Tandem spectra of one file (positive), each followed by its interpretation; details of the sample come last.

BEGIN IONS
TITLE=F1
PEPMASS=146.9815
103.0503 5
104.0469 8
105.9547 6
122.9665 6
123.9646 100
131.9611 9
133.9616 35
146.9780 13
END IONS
Likely inorganic or metal-containing ion. Estimated probability 0.80. RT 564 s.

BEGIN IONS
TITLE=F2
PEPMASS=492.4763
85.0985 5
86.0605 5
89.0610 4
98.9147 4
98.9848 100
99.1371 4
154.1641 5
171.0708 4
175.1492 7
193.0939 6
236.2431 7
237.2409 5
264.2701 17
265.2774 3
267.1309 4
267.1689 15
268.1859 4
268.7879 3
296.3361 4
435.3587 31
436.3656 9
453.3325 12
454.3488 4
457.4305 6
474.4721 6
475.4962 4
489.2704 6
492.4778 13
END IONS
Ion formula C32H62NO2+; adduct and structure open. This scan alone may not settle the call. Much of the strong signal is not assigned to this ion. RT 564 s.

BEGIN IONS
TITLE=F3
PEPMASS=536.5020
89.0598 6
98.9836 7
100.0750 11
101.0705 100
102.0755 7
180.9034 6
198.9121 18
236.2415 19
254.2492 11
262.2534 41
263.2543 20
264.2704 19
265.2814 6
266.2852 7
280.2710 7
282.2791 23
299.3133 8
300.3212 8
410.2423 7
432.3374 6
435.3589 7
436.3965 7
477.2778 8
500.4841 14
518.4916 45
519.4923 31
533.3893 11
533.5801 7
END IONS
Ion formula C34H66NO3+; adduct and structure open. Much of the strong signal is not assigned to this ion. RT 565 s.

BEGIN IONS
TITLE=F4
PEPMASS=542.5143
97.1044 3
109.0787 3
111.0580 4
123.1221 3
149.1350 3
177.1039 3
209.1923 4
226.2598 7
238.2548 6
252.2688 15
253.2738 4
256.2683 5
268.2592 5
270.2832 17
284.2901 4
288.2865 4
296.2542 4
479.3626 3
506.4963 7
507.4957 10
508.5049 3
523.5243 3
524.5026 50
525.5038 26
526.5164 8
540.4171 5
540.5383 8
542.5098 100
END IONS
C33H68NO4+; most likely C33H67NO4 as [M+H]+. No structure assigned. RT 547 s.

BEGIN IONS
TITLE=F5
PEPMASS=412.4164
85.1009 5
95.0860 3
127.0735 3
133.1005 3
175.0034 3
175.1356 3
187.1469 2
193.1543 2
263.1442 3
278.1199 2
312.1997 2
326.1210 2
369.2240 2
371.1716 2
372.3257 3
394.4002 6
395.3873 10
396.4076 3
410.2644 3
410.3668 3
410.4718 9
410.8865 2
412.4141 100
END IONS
Ion formula C26H54NO2+; adduct and structure open. This scan alone may not settle the call. RT 554 s.

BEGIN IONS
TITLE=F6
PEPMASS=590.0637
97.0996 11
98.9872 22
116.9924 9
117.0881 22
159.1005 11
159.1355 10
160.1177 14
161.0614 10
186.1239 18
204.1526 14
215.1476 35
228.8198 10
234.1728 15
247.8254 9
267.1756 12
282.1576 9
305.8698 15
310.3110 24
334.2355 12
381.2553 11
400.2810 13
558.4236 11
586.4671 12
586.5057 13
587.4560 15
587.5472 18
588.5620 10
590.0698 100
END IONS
Likely inorganic or metal-containing ion. This scan alone may not settle the call. Estimated probability 0.55. RT 545 s.

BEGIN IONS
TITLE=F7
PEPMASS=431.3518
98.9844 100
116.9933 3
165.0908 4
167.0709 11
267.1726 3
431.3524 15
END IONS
Ion formula probably C28H47O3+. This scan alone may not settle the call. Much of the strong signal is not assigned to this ion. RT 553 s.

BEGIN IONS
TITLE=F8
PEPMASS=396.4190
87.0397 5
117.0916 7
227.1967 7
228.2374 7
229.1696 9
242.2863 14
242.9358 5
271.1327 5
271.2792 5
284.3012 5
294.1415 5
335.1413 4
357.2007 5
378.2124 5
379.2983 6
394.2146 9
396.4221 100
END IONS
Ion formula probably C26H54NO+. This scan alone may not settle the call. RT 568 s.

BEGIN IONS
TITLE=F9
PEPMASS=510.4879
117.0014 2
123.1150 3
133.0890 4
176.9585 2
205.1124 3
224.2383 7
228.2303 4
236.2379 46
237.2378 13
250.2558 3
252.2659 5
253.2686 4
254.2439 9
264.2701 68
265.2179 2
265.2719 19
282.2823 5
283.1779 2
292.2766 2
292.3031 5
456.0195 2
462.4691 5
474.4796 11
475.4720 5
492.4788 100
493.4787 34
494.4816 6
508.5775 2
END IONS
Ion formula C32H64NO3+; adduct and structure open. This scan alone may not settle the call. RT 562 s.

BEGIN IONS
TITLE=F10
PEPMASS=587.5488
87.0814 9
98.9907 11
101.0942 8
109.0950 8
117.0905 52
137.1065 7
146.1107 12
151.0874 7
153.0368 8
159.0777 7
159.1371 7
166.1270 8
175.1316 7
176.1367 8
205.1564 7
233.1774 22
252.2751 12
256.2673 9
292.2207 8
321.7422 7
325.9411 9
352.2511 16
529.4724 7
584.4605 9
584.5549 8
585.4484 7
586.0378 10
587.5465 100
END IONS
Ion formula probably C36H72N2NaO2+. Another ion of the same compound would help confirm this. RT 551 s.

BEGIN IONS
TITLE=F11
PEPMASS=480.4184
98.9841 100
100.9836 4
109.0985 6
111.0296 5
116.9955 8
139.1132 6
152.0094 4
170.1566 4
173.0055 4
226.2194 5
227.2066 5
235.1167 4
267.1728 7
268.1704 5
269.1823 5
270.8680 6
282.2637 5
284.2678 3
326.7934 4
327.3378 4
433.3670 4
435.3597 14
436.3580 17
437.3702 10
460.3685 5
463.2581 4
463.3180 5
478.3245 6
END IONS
C26H59NO4P+; most likely C26H55O4P as [M+NH4]+. No structure assigned. Class: Organic phosphoric acids and derivatives. This scan alone may not settle the call. Estimated probability 0.73. RT 551 s.
Candidates for C26H55O4P [M+NH4]+, with the chance of each: 0.26 didodecyl ethyl phosphate, CCCCCCCCCCCCOP(=O)(OCC)OCCCCCCCCCCCC; 0.74 none of these
Peaks: 98.9841 H4O4P+; 267.1728 C12H28O4P+; 435.3597 C24H52O4P+

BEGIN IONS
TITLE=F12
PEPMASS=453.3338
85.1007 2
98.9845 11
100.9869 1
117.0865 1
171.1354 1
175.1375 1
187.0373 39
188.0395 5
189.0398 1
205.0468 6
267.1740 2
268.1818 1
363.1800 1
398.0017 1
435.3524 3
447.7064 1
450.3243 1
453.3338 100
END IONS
Ion formula probably C30H45O3+. This scan alone may not settle the call. RT 556 s.

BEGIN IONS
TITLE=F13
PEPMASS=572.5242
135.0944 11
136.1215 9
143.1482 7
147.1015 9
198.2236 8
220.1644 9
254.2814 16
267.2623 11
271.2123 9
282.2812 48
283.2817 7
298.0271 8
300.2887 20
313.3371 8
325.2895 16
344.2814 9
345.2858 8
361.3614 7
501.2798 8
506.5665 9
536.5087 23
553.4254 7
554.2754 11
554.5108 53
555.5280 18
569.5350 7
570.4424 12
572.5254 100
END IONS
Ion formula C34H70NO5+; adduct and structure open. RT 553 s.

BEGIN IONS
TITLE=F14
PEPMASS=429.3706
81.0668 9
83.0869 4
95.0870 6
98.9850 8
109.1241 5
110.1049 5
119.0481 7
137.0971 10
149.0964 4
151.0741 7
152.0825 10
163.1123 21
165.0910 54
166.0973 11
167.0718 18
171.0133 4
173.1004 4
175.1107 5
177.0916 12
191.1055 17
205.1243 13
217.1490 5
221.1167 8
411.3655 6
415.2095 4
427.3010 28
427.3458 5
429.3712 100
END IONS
Ion formula probably C29H49O2+. Estimated probability 0.57. RT 561 s.
Peaks: 119.0481 C8H7O+; 149.0964 C10H13O+; 151.0741 C9H11O2+; 152.0825 C9H12O2+•; 163.1123 C11H15O+; 165.0910 C10H13O2+; 175.1107 C12H15O+; 177.0916 C11H13O2+; 191.1055 C12H15O2+; 429.3712 precursor

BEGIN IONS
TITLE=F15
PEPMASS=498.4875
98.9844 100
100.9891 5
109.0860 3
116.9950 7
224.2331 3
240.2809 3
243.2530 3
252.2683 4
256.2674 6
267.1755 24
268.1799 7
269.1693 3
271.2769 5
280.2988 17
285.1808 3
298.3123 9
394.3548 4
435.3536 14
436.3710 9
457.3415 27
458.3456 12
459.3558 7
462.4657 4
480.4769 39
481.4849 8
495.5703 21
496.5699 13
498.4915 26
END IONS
Ion formula probably C31H64NO3+. Much of the strong signal is not assigned to this ion. RT 553 s.

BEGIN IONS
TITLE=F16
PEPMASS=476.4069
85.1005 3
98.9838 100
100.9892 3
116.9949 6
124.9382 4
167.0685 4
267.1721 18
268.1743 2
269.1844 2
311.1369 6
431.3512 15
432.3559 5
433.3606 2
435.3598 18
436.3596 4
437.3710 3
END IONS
Ion formula probably C30H54NO3+. This scan alone may not settle the call. Much of the strong signal is not assigned to this ion. RT 552 s.

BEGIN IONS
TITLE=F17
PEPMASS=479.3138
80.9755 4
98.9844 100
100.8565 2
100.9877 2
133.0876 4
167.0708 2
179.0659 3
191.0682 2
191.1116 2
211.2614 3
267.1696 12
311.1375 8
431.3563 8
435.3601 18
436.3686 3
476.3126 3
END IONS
Ion formula probably C24H48O7P+. This scan alone may not settle the call. Estimated probability 0.68. RT 565 s.
Peaks: 98.9844 H4O4P+

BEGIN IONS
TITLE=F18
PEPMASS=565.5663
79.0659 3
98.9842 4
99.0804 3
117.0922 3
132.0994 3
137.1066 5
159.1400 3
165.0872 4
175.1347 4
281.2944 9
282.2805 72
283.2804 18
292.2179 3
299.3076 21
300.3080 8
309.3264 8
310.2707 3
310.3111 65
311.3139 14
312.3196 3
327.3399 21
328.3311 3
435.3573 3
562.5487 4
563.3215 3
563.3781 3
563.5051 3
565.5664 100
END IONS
Ion formula C36H73N2O2+; adduct and structure open. This scan alone may not settle the call. RT 548 s.

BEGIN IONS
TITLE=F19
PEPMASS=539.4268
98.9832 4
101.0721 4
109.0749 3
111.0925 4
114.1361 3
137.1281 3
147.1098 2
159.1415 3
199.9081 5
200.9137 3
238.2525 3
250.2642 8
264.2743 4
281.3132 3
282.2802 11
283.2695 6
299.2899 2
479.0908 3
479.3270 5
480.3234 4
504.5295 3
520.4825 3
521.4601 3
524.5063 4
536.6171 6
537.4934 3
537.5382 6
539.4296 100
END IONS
By mass alone: 111.0925 C6H11N2+, 109.0749 C6H9N2+. No confident formula. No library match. RT 556 s.

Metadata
Source: Homo sapiens
Mass spectrometer: maXis impact HD
Preparation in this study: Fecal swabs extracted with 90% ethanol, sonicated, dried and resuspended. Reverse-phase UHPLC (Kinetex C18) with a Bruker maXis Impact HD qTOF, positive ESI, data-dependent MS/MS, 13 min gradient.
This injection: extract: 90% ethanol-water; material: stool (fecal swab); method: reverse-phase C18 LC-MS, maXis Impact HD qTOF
Data set: American Gut Phase 1 - Metabolomics
